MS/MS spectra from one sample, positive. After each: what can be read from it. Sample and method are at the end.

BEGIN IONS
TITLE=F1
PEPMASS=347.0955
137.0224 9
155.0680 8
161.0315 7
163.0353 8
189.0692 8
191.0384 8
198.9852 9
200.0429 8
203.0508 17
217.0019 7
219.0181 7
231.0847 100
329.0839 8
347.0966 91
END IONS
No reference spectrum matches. Tentative formulas, best first: C13H16N4NaO6+ 0.09. Eluted at 0.3 min.

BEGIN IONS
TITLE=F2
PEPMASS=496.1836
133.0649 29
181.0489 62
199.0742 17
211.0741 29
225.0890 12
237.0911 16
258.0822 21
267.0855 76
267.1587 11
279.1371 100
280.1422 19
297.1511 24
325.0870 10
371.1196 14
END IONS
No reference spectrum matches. Tentative formulas, best first: C23H30NO11+ 0.35. Eluted at 3.4 min.

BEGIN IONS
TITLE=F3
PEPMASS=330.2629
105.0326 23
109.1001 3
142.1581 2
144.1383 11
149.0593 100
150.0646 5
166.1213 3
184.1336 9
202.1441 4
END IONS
Tentative composition C18H36NO4+. Eluted at 4.5 min.
Fragment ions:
  202.1441 C10H20NO3+ loss of C8H16O
  184.1336 C10H18NO2+ loss of C8H18O2
  149.0593 C9H9O2+ loss of C9H27NO2
  144.1383 C8H18NO+ loss of C10H18O3
  105.0326 C7H5O+

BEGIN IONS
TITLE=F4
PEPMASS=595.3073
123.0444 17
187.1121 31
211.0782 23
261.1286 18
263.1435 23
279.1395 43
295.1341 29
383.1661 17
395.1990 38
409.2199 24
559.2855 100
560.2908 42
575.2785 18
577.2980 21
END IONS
Tentative composition C38H43O6+. Eluted at 6.3 min.
Fragment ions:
  577.2980 C38H41O5+ loss of H2O
  559.2855 C38H39O4+ loss of 2 H2O
  395.1990 C28H27O2+
  383.1661 C26H23O3+
  295.1341 C19H19O3+
  279.1395 C19H19O2+
  263.1435 C19H19O+
  261.1286 C19H17O+
  187.1121 C13H15O+
  123.0444 C7H7O2+

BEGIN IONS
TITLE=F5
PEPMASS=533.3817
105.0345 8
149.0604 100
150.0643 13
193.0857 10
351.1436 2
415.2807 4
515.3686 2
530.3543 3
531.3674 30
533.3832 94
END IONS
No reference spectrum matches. Tentative formulas, best first: C27H53N2O8+ 0.33. Eluted at 6.4 min.

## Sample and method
Species: Homo sapiens
Mass spectrometer: maXis
Preparation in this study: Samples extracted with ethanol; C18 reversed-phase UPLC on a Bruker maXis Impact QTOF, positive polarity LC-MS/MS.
Clinical group: healthy late preterm infant
Method: C18 RP-UPLC maXis Impact positive mode
Material: skin swab
MassIVE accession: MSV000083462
